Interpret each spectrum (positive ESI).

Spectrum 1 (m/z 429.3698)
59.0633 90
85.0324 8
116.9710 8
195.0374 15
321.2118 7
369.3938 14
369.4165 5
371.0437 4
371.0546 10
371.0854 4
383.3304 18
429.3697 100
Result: Tentative composition C24H49N2O4+. This ion alone may not settle the call. RT = 4.3 min

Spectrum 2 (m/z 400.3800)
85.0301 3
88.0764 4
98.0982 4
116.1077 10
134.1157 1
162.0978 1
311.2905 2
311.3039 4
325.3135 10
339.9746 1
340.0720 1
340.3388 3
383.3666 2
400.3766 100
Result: Tentative composition C24H50NO3+. RT = 4.5 min

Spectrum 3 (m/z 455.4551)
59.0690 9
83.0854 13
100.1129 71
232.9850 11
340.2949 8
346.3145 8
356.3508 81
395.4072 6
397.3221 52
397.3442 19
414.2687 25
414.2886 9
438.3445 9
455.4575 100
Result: By mass alone: 100.1129 C6H14N+, 83.0854 C6H11+. RT = 4.3 min

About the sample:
Organism or sample type: Mus musculus
Sample metadata: method: QTOF positive mode; material: sciatic nerve; time: 36 weeks of age; genotype: wild type; treatment: control diet; strain: BKS (C57BLKS/J)
Project: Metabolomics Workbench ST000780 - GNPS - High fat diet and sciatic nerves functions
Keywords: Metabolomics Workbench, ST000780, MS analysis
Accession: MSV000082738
